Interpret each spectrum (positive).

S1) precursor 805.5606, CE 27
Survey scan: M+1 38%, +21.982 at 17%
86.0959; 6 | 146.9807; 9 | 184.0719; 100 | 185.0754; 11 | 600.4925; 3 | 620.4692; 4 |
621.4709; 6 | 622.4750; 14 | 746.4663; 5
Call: Likely the lipid PC 38:7 (C46H78NO8P, [M+H]+). The selected precursor is its M+1 isotope peak. Confidence 0.88. tR 599 s.

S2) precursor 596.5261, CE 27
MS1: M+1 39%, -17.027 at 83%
81.0694; 26 C6H9+ | 83.0850; 15 C6H11+ | 95.0850; 35 C7H11+ | 97.1006; 20 C7H13+ | 109.1004; 22 C8H13+ | 111.1162; 12 C8H15+ |
121.1004; 9 C9H13+ | 123.1160; 22 C9H15+ | 135.1159; 8 C10H15+ | 137.1315; 21 C10H17+ | 147.1160; 10 C11H15+ | 149.1313; 10 C11H17+ |
151.1470; 13 C11H19+ | 161.1312; 16 C12H17+ | 165.1262; 9 C11H17O+ | 179.1416; 17 C12H19O+ | 195.1362; 9 C12H19O2+ | 209.1519; 8 C13H21O2+ |
243.2086; 9 C18H27+ | 245.2247; 26 C18H29+ | 261.2196; 12 C18H29O+ | 263.2354; 28 C18H31O+ | 279.2298; 100 C18H31O2+ | 280.2331; 34 |
281.2350; 10 | 281.2459; 14 C18H33O2+ | 299.2558; 53 C18H35O3+ | 561.4827; 22 C36H65O4+ loss of H2O + NH3
Call: C36H70NO5+; most likely C36H66O5 as [M+NH4]+. No structure assigned. Confidence 0.80. tR 599 s.
Chance of each structure for C36H66O5 [M+NH4]+: CCCCCC=CCC(CCCCCCCCC(=O)O)OC(CC=CCCCCC)CCCCCCCCC(=O)O: 8% | CCCCCCC(O)CC=CCCCCCCCC(=O)OC(CC=CCCCCCCCC(=O)O)CCCCCC: 6% | 13-[(Z)-13-hydroxyoctadec-9-enoyl]oxyoctadec-9-enoic acid, CCCCCC(O)CCC=CCCCCCCCC(=O)OC(CCC=CCCCCCCCC(=O)O)CCCCC: 3% | none of these: 83%

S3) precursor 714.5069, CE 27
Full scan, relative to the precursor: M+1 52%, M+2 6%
81.0694; 6 C6H9+ | 93.0693; 2 | 95.0850; 7 C7H11+ | 109.1004; 4 | 121.1003; 4 | 123.1160; 4 |
133.1003; 2 | 135.1159; 2 | 137.1315; 2 | 149.1315; 2 | 155.0093; 3 | 161.1312; 2 |
184.0723; 2 | 245.2243; 7 C18H29+ | 262.2508; 39 C18H32N+ | 263.2349; 10 C18H31O+ | 272.2563; 2 | 280.2610; 2 |
319.2609; 2 | 337.2711; 6 C21H37O3+ | 516.4734; 10 C34H62NO2+ | 518.4893; 3 | 534.4843; 5 C34H64NO3+ | 599.4988; 100
Call: Best ion formula, uncertain: C39H73NO8P+. Confidence 0.76. tR 601 s.

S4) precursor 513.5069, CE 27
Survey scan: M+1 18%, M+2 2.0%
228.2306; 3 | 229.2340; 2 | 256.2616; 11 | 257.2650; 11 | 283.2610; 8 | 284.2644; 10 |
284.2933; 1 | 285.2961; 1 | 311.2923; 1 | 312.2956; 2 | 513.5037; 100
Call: Composition C32H66NO3+; not identified further. The selected precursor is its M+1 isotope peak. tR 602 s.

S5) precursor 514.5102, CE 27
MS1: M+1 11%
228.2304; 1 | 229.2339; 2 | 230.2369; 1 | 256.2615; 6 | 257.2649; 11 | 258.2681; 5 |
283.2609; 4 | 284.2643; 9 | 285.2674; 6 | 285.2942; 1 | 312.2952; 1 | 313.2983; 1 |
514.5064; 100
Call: Best ion formula, uncertain: C32H66NO3+. The selected precursor is its M+2 isotope peak. tR 602 s.

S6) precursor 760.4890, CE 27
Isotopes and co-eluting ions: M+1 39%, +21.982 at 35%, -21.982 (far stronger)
81.0695; 6 C6H9+ | 83.0849; 4 | 89.0590; 3 | 95.0850; 8 C7H11+ | 97.1005; 4 | 109.1005; 7 C8H13+ |
120.9653; 33 | 121.1002; 4 | 123.1163; 5 C9H15+ | 133.0848; 4 | 135.1158; 3 | 164.0071; 75 C2H8NNaO4P+ |
184.0720; 10 | 239.2350; 4 | 263.2350; 6 C18H31O+ | 337.2716; 6 C21H37O3+ | 339.2859; 8 C19H40NaO3+ | 350.2672; 3 |
437.2013; 5 | 477.3905; 4 | 575.4991; 89 | 597.4835; 32 | 601.5141; 9 | 619.4664; 100 |
619.5249; 19 | 637.4754; 4 | 717.4416; 22 C39H67NaO8P+ loss of C2H5N | 760.4832; 15 precursor
Call: Best ion formula, uncertain: C41H72NNaO8P+. Confidence 0.77. tR 602 s.

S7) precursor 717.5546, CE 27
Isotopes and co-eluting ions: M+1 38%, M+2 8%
86.0960; 2 | 184.0720; 100 C5H15NO4P+
Call: C39H78N2O7P+; most likely C39H77N2O7P as [M+H]+. No structure assigned. Confidence 0.89. tR 603 s.

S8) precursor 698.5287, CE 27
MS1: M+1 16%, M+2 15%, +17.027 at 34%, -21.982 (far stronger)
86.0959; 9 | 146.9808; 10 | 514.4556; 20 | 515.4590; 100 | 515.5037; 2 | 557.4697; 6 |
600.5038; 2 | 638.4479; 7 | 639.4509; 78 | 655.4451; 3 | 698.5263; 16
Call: Lipid SM 32:1;O2 (C37H75N2O6P, [M+Na]+); chains and positions are not fixed. The selected precursor is its M+1 isotope peak. Confidence 0.90. tR 603 s.

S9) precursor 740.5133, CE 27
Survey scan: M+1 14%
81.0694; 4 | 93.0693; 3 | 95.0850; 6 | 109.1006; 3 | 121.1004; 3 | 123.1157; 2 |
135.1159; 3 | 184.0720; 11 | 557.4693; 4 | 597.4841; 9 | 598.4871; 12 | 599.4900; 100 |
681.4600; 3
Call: Best ion formula, uncertain: C41H73NO8P+. Class: Glycerophospholipids. The selected precursor is its M+2 isotope peak. Confidence 0.86. tR 603 s.

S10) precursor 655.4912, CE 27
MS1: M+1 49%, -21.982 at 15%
317.2062; 2 C18H30NaO3+ | 319.2219; 17 C18H32NaO3+ | 337.2714; 2 C21H37O3+ | 373.2322; 1 C21H34NaO4+ | 375.2478; 6 C21H36NaO4+ | 514.4557; 1 |
655.4861; 100 precursor
Call: C39H68NaO6+; most likely C39H68O6 as [M+Na]+. No structure assigned. Confidence 0.76. tR 604 s.

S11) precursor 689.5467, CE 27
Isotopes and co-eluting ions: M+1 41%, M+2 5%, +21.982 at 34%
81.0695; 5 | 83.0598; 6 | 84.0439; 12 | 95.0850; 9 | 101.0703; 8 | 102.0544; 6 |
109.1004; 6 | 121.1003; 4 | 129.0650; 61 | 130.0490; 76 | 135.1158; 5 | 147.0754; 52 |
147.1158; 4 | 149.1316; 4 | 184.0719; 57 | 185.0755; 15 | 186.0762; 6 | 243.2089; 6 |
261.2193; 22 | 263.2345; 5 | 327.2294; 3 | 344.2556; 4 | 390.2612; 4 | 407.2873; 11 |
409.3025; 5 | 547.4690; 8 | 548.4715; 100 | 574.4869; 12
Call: By mass alone: 147.0754 C5H11N2O3+, 130.0490 C5H8NO3+, 129.0650 C5H9N2O2+, 109.1004 C8H13+, 102.0544 C4H8NO2+, 101.0703 C4H9N2O+, 95.0850 C7H11+, 84.0439 C4H6NO+, 83.0598 C4H7N2+. No confident formula. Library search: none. tR 604 s.

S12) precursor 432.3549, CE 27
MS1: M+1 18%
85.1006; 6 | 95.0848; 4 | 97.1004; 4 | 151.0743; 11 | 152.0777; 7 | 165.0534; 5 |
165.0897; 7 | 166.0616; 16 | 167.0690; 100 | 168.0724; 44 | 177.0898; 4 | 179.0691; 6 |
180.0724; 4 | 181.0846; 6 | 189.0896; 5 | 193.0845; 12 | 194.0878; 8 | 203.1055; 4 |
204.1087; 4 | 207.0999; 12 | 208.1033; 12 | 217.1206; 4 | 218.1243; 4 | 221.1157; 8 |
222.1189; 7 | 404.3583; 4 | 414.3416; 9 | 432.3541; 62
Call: Best ion formula, uncertain: C28H47O3+. The selected precursor is its M+1 isotope peak. Confidence 0.76. tR 604 s.

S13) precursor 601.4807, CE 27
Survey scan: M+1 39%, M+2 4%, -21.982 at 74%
81.0694; 1 C6H9+ | 95.0850; 1 C7H11+ | 109.1004; 1 C8H13+ | 301.2113; 1 C18H30NaO2+ | 319.2219; 11 C18H32NaO3+ | 321.2384; 2 C18H34NaO3+ |
566.4829; 1 | 601.4749; 100 precursor
Call: C36H66NaO5+; most likely C36H66O5 as [M+Na]+. No structure assigned. This ion alone may not settle the call. Confidence 0.75. tR 605 s.

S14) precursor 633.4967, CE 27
81.0695; 13 C6H9+ | 93.0694; 8 C7H9+ | 95.0850; 12 C7H11+ | 97.1006; 7 C7H13+ | 99.0799; 12 C6H11O+ | 107.0849; 9 C8H11+ |
109.1005; 9 C8H13+ | 121.1003; 16 C9H13+ | 135.1159; 16 C10H15+ | 147.1158; 9 C11H15+ | 149.1314; 10 C11H17+ | 161.1312; 11 C12H17+ |
163.1469; 8 C12H19+ | 179.1418; 50 C12H19O+ | 208.2043; 32 C14H26N+ | 259.2037; 6 C18H27O+ | 277.2141; 70 C18H29O2+ | 279.2296; 11 C18H31O2+ |
295.2245; 9 C18H31O3+ | 308.2924; 15 C20H38NO+ | 337.2713; 42 C21H37O3+ | 339.2867; 73 C21H39O3+ | 351.2503; 26 | 353.2663; 14 |
474.4635; 100 C32H60NO+ | 492.4738; 96 C32H62NO2+ | 615.4937; 73 | 633.4948; 52 precursor
Call: Tentatively the lipid PE-Cer 32:1;O2 (C34H69N2O6P, [M+H]+). Confidence 0.62. The spectrum may be mixed. tR 605 s.

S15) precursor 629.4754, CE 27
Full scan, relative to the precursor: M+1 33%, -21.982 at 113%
89.0590; 1 | 133.0848; 1 | 291.1912; 1 C16H28NaO3+ | 293.2067; 2 C16H30NaO3+ | 313.2706; 1 | 317.2062; 12 C18H30NaO3+ |
319.2214; 1 C18H32NaO3+ | 373.2321; 8 C21H34NaO4+ | 375.2487; 1 C21H36NaO4+ | 629.4704; 100 precursor
Call: Best ion formula, uncertain: C37H66NaO6+. tR 606 s.

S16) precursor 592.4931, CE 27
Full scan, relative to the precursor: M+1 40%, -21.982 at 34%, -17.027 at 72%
81.0695; 19 C6H9+ | 83.0851; 9 C6H11+ | 93.0694; 12 C7H9+ | 95.0850; 21 C7H11+ | 97.1007; 20 C7H13+ | 99.0799; 14 C6H11O+ |
107.0849; 13 C8H11+ | 109.1006; 14 C8H13+ | 119.0848; 10 C9H11+ | 121.1004; 14 C9H13+ | 125.0953; 37 C8H13O+ | 133.1004; 15 C10H13+ |
135.1160; 15 C10H15+ | 139.1109; 10 C9H15O+ | 147.1159; 11 C11H15+ | 149.1315; 15 C11H17+ | 151.1107; 17 C10H15O+ | 161.1314; 25 C12H17+ |
171.1004; 24 C9H15O3+ | 179.1418; 15 C12H19O+ | 189.1108; 46 C9H17O4+ | 195.1366; 12 C12H19O2+ | 241.1934; 10 C18H25+ | 259.2038; 14 C18H27O+ |
263.2352; 11 C18H31O+ | 277.2141; 100 C18H29O2+ | 293.2089; 14 C18H29O3+ | 295.2245; 29 C18H31O3+
Call: Best ion formula, uncertain: C34H67NNaO5+. This ion alone may not settle the call. Confidence 0.89. tR 607 s.

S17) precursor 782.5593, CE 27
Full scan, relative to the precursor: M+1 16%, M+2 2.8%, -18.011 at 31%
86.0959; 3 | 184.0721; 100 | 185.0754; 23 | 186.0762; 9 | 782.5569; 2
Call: Tentatively the lipid PC 36:5 (C44H78NO8P, [M+H]+). The selected precursor is its M+2 isotope peak. Confidence 0.60. tR 607 s.

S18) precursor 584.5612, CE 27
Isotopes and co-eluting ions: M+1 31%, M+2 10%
89.0592; 2 | 133.0850; 2 | 177.1108; 1 | 256.2616; 11 C16H34NO+ | 284.2928; 4 C18H38NO+ | 311.2918; 1 C20H39O2+ |
312.3241; 1 C20H42NO+ | 371.2245; 1 | 566.5468; 2 C36H72NO3+ loss of H2O | 584.5571; 100 precursor
Call: Likely the lipid Cer 36:0;O3 (C36H73NO4, [M+H]+). Confidence 0.75. tR 608 s.

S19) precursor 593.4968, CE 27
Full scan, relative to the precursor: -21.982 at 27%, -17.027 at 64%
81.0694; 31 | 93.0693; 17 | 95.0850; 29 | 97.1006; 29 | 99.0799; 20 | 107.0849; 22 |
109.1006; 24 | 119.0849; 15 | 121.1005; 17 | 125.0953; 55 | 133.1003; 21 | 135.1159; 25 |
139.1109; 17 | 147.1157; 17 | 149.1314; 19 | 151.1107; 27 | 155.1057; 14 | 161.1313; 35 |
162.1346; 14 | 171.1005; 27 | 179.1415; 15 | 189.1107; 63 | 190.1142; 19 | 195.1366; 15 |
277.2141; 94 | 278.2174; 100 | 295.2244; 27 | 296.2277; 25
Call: By mass alone: 171.1005 C9H15O3+, 161.1313 C12H17+, 155.1057 C9H15O2+, 151.1107 C10H15O+, 149.1314 C11H17+, 147.1157 C11H15+, 139.1109 C9H15O+, 135.1159 C10H15+, 133.1003 C10H13+, 125.0953 C8H13O+, 121.1005 C9H13+, 119.0849 C9H11+, 109.1006 C8H13+, 107.0849 C8H11+, 99.0799 C6H11O+, 97.1006 C7H13+, 95.0850 C7H11+, 93.0693 C7H9+, 81.0694 C6H9+. No confident formula. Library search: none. tR 608 s.

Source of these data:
Sample origin: Helicoverpa armigera
Mass spectrometer: Thermo Fusion Tribrid Orbitrap
Sample: time: early response (0.5-6 h); method: positive mode; material: whole larvae; treatment: artificial diet (control); medium: artificial diet; chromatography: Reversed phase; ACQUITY UPLC HSS T3 (100 x 2.1mm,1.8um)
Project: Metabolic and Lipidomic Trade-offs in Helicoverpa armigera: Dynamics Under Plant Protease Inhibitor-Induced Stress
